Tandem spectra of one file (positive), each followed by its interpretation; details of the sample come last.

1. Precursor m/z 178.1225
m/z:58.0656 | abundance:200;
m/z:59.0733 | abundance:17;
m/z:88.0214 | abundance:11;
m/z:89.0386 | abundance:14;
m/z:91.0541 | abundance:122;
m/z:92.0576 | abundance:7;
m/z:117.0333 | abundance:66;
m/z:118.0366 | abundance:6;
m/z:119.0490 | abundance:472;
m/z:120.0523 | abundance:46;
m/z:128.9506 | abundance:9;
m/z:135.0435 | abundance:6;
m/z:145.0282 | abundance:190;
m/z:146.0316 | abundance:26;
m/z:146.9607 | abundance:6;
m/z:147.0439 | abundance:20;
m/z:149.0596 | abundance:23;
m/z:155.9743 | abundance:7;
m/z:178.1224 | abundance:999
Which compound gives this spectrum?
C11H16NO+; most likely C11H16NO as [M]+. No structure assigned. This scan alone may not settle the call. Estimated probability 0.77. Observed at 209 s.
Possible structures for C11H16NO [M]+ (probability): (3-formylphenyl)methyl-trimethylazanium, C[N+](C)(C)Cc1cccc(C=O)c1 0.23 | trimethyl(phenacyl)azanium, C[N+](C)(C)CC(=O)c1ccccc1 0.13 | (2-formylphenyl)methyl-trimethylazanium, C[N+](C)(C)Cc1ccccc1C=O 0.08 | (4-formylphenyl)methyl-trimethylazanium, C[N+](C)(C)Cc1ccc(C=O)cc1 0.03 | none of these 0.53
Peak assignments: 178.1224 = precursor | 119.0490 = C8H7O+ | 91.0541 = C7H7+ | 58.0656 = C3H8N+

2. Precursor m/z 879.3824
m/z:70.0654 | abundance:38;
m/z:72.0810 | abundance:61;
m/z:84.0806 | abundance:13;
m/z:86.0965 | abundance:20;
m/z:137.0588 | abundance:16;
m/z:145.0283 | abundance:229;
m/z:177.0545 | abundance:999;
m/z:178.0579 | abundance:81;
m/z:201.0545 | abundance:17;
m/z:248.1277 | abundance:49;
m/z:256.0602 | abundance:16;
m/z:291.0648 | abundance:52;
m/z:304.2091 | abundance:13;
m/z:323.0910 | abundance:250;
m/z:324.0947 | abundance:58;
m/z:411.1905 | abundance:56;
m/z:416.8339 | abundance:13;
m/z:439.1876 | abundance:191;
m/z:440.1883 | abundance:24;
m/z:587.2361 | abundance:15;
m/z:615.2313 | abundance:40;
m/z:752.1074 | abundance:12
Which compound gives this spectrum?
Best ion formula, uncertain: C48H55N4O12+. This scan alone may not settle the call. Estimated probability 0.68. Observed at 211 s.
Peak assignments: 411.1905 = C23H27N2O5+ | 248.1277 = C14H18NO3+ | 177.0545 = C10H9O3+ | 145.0283 = C9H5O2+ | 72.0810 = C4H10N+

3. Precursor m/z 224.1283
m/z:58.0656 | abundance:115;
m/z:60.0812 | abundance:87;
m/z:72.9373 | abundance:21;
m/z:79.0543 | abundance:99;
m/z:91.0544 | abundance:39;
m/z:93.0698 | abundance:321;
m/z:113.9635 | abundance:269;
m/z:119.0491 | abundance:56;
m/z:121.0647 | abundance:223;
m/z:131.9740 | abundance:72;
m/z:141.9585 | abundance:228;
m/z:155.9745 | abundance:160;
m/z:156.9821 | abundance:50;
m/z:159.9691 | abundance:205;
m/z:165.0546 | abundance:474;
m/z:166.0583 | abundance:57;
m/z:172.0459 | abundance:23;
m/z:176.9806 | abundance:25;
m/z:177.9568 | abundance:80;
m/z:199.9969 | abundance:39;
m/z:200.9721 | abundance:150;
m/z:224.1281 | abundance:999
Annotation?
Best ion formula, uncertain: C12H18NO3+. Estimated probability 0.85. Observed at 211 s.
Peak assignments: 224.1281 = precursor | 165.0546 = C9H9O3+ | 121.0647 = C8H9O+ | 119.0491 = C8H7O+ | 93.0698 = C7H9+ | 91.0544 = C7H7+ | 79.0543 = C6H7+ | 60.0812 = C3H10N+ | 58.0656 = C3H8N+

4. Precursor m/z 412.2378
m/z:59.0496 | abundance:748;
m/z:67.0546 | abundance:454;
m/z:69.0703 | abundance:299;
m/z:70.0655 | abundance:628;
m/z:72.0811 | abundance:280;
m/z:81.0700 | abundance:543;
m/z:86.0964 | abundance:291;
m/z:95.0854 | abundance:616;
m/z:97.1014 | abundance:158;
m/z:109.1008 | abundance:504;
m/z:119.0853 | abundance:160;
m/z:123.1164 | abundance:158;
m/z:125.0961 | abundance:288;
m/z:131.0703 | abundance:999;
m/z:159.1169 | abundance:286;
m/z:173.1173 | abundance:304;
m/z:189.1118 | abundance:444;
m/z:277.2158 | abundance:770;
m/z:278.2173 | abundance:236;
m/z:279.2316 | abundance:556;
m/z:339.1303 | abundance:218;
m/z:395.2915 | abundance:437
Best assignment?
Best ion formula, uncertain: C18H38NO7S+. This scan alone may not settle the call. Estimated probability 0.59. Observed at 212 s.
Peak assignments: 189.1118 = C9H17O4+ | 173.1173 = C9H17O3+ | 159.1169 = C12H15+ | 131.0703 = C6H11O3+ | 125.0961 = C8H13O+ | 123.1164 = C9H15+ | 119.0853 = C9H11+ | 109.1008 = C8H13+ | 97.1014 = C7H13+ | 95.0854 = C7H11+ | 81.0700 = C6H9+ | 69.0703 = C5H9+ | 67.0546 = C5H7+ | 59.0496 = C3H7O+

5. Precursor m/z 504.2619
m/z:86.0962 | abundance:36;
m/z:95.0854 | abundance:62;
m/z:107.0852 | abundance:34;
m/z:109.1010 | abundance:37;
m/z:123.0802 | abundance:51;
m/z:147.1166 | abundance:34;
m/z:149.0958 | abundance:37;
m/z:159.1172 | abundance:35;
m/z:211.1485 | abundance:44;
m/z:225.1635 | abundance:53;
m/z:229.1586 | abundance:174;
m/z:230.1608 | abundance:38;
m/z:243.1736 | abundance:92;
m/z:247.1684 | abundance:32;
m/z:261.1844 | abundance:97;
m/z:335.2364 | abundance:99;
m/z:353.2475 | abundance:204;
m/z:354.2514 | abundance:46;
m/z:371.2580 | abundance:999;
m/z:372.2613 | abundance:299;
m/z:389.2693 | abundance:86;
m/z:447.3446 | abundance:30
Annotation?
Composition C24H42NO8S+; not identified further. Observed at 212 s.

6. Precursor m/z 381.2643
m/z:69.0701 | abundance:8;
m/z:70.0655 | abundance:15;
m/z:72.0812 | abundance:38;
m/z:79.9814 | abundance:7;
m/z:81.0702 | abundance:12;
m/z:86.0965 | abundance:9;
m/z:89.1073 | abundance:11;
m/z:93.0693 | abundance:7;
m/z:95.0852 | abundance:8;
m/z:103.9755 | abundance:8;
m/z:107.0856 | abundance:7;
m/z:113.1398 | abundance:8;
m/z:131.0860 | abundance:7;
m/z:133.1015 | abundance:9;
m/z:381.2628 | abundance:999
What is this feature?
Ranked ion formulas (unconfirmed): C23H33N4O+, score 0.73. If right, neutral C23H32N4O, [M+H]+. If C23H33N4O+: peaks explained: 133.1015 C10H13+, 131.0860 C10H11+, 107.0856 C8H11+, 95.0852 C7H11+, 93.0693 C7H9+, 89.1073 C4H13N2+, 86.0965 C5H12N+, 81.0702 C6H9+, 72.0812 C4H10N+, 70.0655 C4H8N+, 69.0701 C5H9+. Observed at 216 s.

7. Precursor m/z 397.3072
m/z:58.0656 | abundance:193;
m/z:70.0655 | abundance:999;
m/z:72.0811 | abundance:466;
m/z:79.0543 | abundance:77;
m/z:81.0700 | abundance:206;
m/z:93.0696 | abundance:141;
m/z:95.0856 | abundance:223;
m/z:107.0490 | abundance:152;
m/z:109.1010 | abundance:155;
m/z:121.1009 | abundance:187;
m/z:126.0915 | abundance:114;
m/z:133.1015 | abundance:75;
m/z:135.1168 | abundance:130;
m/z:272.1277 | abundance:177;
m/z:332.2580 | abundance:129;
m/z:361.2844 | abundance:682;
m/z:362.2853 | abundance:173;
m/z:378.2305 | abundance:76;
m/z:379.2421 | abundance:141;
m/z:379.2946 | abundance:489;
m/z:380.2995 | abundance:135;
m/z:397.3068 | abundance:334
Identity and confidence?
Best ion formula, uncertain: C22H41N2O4+. Estimated probability 0.55. Observed at 216 s.
Peak assignments: 397.3068 = precursor | 379.2946 = C22H39N2O3+ | 361.2844 = C22H37N2O2+ | 332.2580 = C21H34NO2+ | 135.1168 = C10H15+ | 133.1015 = C10H13+ | 126.0915 = C7H12NO+ | 121.1009 = C9H13+ | 109.1010 = C8H13+ | 107.0490 = C7H7O+ | 95.0856 = C7H11+ | 93.0696 = C7H9+ | 81.0700 = C6H9+ | 79.0543 = C6H7+ | 72.0811 = C4H10N+ | 70.0655 = C4H8N+ | 58.0656 = C3H8N+

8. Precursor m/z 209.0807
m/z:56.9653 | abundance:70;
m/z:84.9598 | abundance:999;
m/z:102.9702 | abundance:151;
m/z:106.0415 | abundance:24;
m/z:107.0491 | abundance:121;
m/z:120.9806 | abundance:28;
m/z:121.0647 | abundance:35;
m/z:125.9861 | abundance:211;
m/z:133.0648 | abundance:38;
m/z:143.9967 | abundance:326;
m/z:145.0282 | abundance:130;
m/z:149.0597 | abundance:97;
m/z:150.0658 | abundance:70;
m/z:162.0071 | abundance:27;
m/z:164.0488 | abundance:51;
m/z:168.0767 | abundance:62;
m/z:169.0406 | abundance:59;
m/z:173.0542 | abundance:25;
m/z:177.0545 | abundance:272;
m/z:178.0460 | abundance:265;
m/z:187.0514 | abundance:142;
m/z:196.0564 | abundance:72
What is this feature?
Composition C11H13O4+; not identified further. Much of the strong signal is not assigned to this ion. Observed at 217 s.

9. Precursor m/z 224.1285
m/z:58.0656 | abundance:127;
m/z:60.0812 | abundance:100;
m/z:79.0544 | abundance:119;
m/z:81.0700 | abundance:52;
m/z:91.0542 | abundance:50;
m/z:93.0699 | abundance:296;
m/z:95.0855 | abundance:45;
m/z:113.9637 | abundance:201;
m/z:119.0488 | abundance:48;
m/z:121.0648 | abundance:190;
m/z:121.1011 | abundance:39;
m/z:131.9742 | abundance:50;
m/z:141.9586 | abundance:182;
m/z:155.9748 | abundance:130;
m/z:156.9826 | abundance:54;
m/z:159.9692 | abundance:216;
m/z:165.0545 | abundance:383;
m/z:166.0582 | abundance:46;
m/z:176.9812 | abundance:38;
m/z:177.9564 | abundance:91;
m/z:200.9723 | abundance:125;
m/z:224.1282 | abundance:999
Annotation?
Best ion formula, uncertain: C12H18NO3+. Estimated probability 0.85. Observed at 230 s.
Peak assignments: 224.1282 = precursor | 165.0545 = C9H9O3+ | 121.1011 = C9H13+ | 121.0648 = C8H9O+ | 119.0488 = C8H7O+ | 95.0855 = C7H11+ | 93.0699 = C7H9+ | 91.0542 = C7H7+ | 81.0700 = C6H9+ | 79.0544 = C6H7+ | 60.0812 = C3H10N+ | 58.0656 = C3H8N+

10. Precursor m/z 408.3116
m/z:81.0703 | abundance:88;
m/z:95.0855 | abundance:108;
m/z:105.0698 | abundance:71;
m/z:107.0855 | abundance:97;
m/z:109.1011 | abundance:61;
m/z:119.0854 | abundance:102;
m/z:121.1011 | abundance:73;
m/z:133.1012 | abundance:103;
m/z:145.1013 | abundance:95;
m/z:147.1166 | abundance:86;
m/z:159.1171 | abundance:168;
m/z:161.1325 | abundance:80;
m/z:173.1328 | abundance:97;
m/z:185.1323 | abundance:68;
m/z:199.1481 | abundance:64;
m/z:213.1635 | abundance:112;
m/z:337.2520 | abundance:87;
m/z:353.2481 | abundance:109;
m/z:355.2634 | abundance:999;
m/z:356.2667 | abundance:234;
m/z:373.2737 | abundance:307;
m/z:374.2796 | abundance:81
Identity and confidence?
[M+NH4]+ of C24H38O4; a weak lead is 7alpha-hydroxy-3-oxo-5beta-cholan-24-oate, CC(CCC(=O)O)C1CCC2C3C(O)CC4CC(=O)CCC4(C)C3CCC12C or something close to it. Likely class: Steroids and steroid derivatives. Estimated probability 0.68. Observed at 235 s.
Possible structures for C24H38O4 [M+NH4]+ (probability): Apocholic acid, CC(CCC(=O)O)C1CCC2=C3CCC4CC(O)CCC4(C)C3CC(O)C21C 0.30 | 7alpha-hydroxy-3-oxo-5beta-cholan-24-oate, CC(CCC(=O)O)C1CCC2C3C(O)CC4CC(=O)CCC4(C)C3CCC12C 0.12 | none of these 0.58
Peak assignments: 373.2737 = C24H37O3+ | 355.2634 = C24H35O2+ | 337.2520 = C24H33O+ | 213.1635 = C16H21+ | 199.1481 = C15H19+ | 185.1323 = C14H17+ | 173.1328 = C13H17+ | 161.1325 = C12H17+ | 159.1171 = C12H15+ | 147.1166 = C11H15+ | 145.1013 = C11H13+ | 133.1012 = C10H13+ | 121.1011 = C9H13+ | 119.0854 = C9H11+ | 109.1011 = C8H13+ | 107.0855 = C8H11+ | 105.0698 = C8H9+ | 95.0855 = C7H11+ | 81.0703 = C6H9+

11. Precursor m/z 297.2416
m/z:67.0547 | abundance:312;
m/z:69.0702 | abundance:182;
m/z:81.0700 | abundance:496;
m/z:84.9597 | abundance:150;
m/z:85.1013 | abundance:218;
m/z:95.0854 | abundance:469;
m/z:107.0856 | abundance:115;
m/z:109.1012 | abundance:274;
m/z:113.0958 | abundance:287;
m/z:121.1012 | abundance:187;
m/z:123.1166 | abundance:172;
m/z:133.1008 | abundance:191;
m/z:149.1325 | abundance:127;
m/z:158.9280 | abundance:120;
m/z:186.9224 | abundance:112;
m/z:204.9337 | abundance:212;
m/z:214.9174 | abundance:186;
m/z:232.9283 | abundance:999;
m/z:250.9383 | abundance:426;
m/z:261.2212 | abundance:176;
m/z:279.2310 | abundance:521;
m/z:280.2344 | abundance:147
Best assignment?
Composition C18H33O3+; not identified further. Estimated probability 0.97. Observed at 237 s.
Peak assignments: 279.2310 = C18H31O2+ | 261.2212 = C18H29O+ | 149.1325 = C11H17+ | 133.1008 = C10H13+ | 123.1166 = C9H15+ | 121.1012 = C9H13+ | 113.0958 = C7H13O+ | 109.1012 = C8H13+ | 107.0856 = C8H11+ | 95.0854 = C7H11+ | 85.1013 = C6H13+ | 81.0700 = C6H9+ | 69.0702 = C5H9+ | 67.0547 = C5H7+

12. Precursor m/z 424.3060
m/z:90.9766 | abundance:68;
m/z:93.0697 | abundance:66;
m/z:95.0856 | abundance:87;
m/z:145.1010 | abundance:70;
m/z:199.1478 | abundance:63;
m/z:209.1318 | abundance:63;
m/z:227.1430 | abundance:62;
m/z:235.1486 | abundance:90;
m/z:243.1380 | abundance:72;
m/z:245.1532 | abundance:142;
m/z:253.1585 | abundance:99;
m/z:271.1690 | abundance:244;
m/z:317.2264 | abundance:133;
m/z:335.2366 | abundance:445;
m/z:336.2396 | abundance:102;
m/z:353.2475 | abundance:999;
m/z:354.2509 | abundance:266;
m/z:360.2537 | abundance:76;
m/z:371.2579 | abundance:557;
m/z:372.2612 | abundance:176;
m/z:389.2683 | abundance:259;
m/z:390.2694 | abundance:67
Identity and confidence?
Tentatively 7-Ketodeoxycholic acid, CC(CCC(=O)O)C1CCC2C3C(=O)CC4CC(O)CCC4(C)C3CC(O)C12C (C24H38O5, [M+NH4]+). Likely class: Steroids and steroid derivatives. Estimated probability 0.66. Observed at 238 s.
Possible structures for C24H38O5 [M+NH4]+ (probability): 7-Ketodeoxycholic acid, CC(CCC(=O)O)C1CCC2C3C(=O)CC4CC(O)CCC4(C)C3CC(O)C12C 0.66 | none of these 0.34
Peak assignments: 389.2683 = C24H37O4+ | 371.2579 = C24H35O3+ | 360.2537 = C22H34NO3+ | 353.2475 = C24H33O2+ | 335.2366 = C24H31O+ | 227.1430 = C16H19O+ | 209.1318 = C16H17+ | 199.1478 = C15H19+ | 145.1010 = C11H13+ | 95.0856 = C7H11+ | 93.0697 = C7H9+

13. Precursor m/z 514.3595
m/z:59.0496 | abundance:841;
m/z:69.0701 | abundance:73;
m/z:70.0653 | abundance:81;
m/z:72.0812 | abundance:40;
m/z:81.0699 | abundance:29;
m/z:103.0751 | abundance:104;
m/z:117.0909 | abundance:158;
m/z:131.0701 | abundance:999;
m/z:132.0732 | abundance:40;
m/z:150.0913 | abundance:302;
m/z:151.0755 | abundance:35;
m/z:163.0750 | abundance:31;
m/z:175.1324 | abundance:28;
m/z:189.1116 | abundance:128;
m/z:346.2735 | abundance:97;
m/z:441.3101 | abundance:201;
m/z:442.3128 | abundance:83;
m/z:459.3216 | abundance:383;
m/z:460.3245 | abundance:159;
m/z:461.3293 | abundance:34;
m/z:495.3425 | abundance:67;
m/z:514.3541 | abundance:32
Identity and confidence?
Best ion formula, uncertain: C24H52NO10+. Estimated probability 0.57. Observed at 248 s.
Peak assignments: 514.3541 = precursor | 441.3101 = C24H43NO6+• | 189.1116 = C9H17O4+ | 150.0913 = C9H12NO+ | 131.0701 = C6H11O3+ | 117.0909 = C6H13O2+ | 103.0751 = C5H11O2+ | 69.0701 = C5H9+ | 59.0496 = C3H7O+

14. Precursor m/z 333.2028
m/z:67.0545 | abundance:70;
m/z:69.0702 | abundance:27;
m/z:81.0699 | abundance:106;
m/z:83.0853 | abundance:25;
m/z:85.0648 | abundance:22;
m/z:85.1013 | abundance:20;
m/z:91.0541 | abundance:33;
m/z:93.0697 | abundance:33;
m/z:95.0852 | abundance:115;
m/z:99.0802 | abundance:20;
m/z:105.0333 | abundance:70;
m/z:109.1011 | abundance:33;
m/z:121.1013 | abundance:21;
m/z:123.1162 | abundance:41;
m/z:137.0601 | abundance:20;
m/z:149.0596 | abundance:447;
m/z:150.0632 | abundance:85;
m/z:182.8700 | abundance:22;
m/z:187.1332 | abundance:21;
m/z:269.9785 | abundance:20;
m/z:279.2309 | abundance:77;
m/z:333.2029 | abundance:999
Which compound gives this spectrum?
C18H30NaO4+; most likely C18H30O4 as [M+Na]+. No structure assigned. Estimated probability 0.75. Observed at 256 s.
Peak assignments: 333.2029 = precursor | 187.1332 = C10H19O3+ | 149.0596 = C9H9O2+ | 137.0601 = C8H9O2+ | 123.1162 = C9H15+ | 121.1013 = C9H13+ | 109.1011 = C8H13+ | 105.0333 = C7H5O+ | 99.0802 = C6H11O+ | 95.0852 = C7H11+ | 93.0697 = C7H9+ | 91.0541 = C7H7+ | 85.1013 = C6H13+ | 85.0648 = C5H9O+ | 83.0853 = C6H11+ | 81.0699 = C6H9+ | 69.0702 = C5H9+ | 67.0545 = C5H7+

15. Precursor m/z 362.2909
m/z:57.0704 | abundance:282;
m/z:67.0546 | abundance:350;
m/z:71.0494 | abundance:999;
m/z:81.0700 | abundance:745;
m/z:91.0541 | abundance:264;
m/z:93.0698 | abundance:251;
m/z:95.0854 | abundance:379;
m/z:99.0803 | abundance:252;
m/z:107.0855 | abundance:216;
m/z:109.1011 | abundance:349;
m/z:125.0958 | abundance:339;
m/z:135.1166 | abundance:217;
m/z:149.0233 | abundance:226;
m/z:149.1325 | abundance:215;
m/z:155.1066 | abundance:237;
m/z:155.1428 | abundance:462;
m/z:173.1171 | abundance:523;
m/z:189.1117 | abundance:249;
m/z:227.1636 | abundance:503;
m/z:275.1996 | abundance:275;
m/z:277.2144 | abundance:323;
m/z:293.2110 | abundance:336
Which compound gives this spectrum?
Tentatively the lipid FA 19:1;O3 (C19H36O5, [M+NH4]+). Estimated probability 0.63. Observed at 259 s.
Peak assignments: 277.2144 = C18H29O2+ | 189.1117 = C9H17O4+ | 173.1171 = C9H17O3+ | 155.1428 = C10H19O+ | 155.1066 = C9H15O2+ | 149.1325 = C11H17+ | 135.1166 = C10H15+ | 125.0958 = C8H13O+ | 109.1011 = C8H13+ | 107.0855 = C8H11+ | 99.0803 = C6H11O+ | 95.0854 = C7H11+ | 93.0698 = C7H9+ | 91.0541 = C7H7+ | 81.0700 = C6H9+ | 71.0494 = C4H7O+ | 67.0546 = C5H7+ | 57.0704 = C4H9+

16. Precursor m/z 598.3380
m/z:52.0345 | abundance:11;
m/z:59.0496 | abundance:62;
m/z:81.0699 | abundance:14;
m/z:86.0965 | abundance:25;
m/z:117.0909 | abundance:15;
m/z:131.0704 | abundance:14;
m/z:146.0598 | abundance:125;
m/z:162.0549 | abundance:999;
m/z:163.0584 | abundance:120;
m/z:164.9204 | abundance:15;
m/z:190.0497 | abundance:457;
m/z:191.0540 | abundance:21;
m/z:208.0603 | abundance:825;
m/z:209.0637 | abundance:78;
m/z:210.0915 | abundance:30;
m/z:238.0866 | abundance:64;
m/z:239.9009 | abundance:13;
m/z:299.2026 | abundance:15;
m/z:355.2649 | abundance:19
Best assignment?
Ranked ion formulas (unconfirmed): C31H52NO8S+, score 0.14. Fragments with one fitting formula: 59.0496 C3H7O+. Observed at 264 s.

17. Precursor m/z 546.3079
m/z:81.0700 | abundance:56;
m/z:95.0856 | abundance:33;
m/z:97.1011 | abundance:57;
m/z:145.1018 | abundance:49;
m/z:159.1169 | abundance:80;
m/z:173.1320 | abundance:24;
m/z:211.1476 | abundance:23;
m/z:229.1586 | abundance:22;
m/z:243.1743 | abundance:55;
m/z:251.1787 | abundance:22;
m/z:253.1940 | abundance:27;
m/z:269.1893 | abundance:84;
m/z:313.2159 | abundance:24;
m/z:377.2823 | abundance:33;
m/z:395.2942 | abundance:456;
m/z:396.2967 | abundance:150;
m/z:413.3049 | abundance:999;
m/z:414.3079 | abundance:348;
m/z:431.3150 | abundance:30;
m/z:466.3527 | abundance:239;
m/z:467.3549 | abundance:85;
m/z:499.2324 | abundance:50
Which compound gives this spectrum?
Composition C27H48NO8S+; not identified further. This scan alone may not settle the call. Observed at 265 s.

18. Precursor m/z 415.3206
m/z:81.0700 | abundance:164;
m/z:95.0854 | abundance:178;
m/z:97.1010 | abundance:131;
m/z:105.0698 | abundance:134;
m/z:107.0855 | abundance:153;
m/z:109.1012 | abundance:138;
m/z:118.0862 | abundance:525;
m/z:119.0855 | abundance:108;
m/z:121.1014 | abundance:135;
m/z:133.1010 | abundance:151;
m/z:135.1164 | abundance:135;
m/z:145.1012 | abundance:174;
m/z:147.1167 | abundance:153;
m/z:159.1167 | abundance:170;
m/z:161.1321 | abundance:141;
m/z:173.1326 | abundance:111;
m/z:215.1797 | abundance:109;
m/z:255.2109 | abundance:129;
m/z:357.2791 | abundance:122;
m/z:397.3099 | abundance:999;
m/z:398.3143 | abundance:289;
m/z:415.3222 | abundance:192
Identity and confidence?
[M+H-2H2O]+ of C27H46O5; probably trihydroxycholestanoic acid, CC(CCCC(C)C1CCC2C3C(O)CC4CC(O)CCC4(C)C3CC(O)C12C)C(=O)O or a near isomer. Likely class: Steroids and steroid derivatives. Estimated probability 0.82. Observed at 265 s.
Possible structures for C27H46O5 [M+H-2H2O]+ (probability): trihydroxycholestanoic acid, CC(CCCC(C)C1CCC2C3C(O)CC4CC(O)CCC4(C)C3CC(O)C12C)C(=O)O 0.21 | CC(CCCC(C)C1CC(O)C2C3C(O)CC4CC(O)CCC4(C)C3CCC12C)C(=O)O 0.06 | CCC1C(O)C2C(CC(O)C3(C)C(C(C)CC(C)C(=O)O)CCC23)C2(C)CCC(O)CC12 0.04 | none of these 0.69
Peak assignments: 415.3222 = precursor | 397.3099 = C27H41O2+ | 357.2791 = C24H37O2+ | 255.2109 = C19H27+ | 215.1797 = C16H23+ | 173.1326 = C13H17+ | 161.1321 = C12H17+ | 159.1167 = C12H15+ | 147.1167 = C11H15+ | 145.1012 = C11H13+ | 135.1164 = C10H15+ | 133.1010 = C10H13+ | 121.1014 = C9H13+ | 119.0855 = C9H11+ | 109.1012 = C8H13+ | 107.0855 = C8H11+ | 105.0698 = C8H9+ | 97.1010 = C7H13+ | 95.0854 = C7H11+ | 81.0700 = C6H9+

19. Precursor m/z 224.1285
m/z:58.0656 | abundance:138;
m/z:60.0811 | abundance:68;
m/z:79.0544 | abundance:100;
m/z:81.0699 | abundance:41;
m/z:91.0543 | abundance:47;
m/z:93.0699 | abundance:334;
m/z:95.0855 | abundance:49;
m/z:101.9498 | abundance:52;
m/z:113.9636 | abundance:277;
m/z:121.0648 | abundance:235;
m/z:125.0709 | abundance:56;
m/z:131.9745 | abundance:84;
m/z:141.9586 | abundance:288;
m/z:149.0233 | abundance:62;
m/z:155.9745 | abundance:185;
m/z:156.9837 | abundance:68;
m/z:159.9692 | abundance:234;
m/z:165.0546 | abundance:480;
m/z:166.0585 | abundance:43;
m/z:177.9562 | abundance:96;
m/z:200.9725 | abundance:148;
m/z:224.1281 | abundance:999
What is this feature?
Composition C12H18NO3+; not identified further. Observed at 266 s.

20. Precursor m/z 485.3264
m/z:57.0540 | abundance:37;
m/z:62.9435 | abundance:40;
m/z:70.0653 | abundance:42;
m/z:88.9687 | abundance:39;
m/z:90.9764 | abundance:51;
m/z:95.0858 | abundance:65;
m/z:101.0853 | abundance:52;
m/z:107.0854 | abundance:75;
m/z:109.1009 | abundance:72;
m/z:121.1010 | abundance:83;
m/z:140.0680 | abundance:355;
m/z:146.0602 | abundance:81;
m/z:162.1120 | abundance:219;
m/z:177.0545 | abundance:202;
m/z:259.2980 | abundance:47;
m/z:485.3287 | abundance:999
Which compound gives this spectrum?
Fragments with one fitting formula: 121.1010 C9H13+, 109.1009 C8H13+, 107.0854 C8H11+, 95.0858 C7H11+, 70.0653 C4H8N+. Observed at 271 s.

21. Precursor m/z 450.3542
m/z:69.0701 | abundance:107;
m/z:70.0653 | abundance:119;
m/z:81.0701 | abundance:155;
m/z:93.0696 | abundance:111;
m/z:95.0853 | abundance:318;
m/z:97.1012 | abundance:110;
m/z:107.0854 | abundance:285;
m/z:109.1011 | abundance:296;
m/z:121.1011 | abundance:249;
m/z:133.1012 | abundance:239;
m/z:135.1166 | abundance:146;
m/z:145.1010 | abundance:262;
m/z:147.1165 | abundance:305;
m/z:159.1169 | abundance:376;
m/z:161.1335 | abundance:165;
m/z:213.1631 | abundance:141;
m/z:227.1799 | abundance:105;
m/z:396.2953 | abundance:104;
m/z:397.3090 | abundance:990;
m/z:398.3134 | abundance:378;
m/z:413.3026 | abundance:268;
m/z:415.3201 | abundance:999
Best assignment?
C27H48NO4+; most likely C27H44O4 as [M+NH4]+. No structure assigned. Likely class: Steroids and steroid derivatives. Estimated probability 0.86. Observed at 276 s.
Possible structures for C27H44O4 [M+NH4]+ (probability): 3beta,7alpha-Dihydroxy-5-cholestenoate, CC(CCCC(C)C1CCC2C3C(O)C=C4CC(O)CCC4(C)C3CCC12C)C(=O)O 0.17 | CC(CCCC(C)C1CCC2C3=CCC4CC(O)CCC4(C)C3CC(O)C21C)C(=O)O (in silico) 0.03 | none of these 0.80
Peak assignments: 415.3201 = C27H43O3+ | 397.3090 = C27H41O2+ | 227.1799 = C17H23+ | 213.1631 = C16H21+ | 161.1335 = C12H17+ | 159.1169 = C12H15+ | 147.1165 = C11H15+ | 145.1010 = C11H13+ | 135.1166 = C10H15+ | 133.1012 = C10H13+ | 121.1011 = C9H13+ | 109.1011 = C8H13+ | 107.0854 = C8H11+ | 97.1012 = C7H13+ | 95.0853 = C7H11+ | 93.0696 = C7H9+ | 81.0701 = C6H9+ | 69.0701 = C5H9+

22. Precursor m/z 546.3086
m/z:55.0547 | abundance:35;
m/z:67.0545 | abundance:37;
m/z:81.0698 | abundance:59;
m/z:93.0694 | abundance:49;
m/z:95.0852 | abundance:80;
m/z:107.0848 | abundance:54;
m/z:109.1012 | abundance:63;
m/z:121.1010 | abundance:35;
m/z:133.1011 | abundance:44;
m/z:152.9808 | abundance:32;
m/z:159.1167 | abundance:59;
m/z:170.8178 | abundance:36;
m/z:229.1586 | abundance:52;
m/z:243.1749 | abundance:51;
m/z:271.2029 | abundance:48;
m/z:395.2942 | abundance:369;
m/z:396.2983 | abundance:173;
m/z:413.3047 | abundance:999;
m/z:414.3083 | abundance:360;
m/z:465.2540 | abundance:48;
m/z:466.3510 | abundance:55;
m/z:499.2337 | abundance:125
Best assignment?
Best ion formula, uncertain: C27H48NO8S+. This scan alone may not settle the call. Observed at 281 s.

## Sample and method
Organism or sample type: Mus musculus
Acquired on: Q Exactive
Preparation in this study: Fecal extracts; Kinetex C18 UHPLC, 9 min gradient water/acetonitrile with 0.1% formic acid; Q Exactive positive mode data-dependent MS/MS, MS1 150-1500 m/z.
Strain: C57BL/6N
Material: feces
Method: C18 UHPLC, Q Exactive, positive mode
Title: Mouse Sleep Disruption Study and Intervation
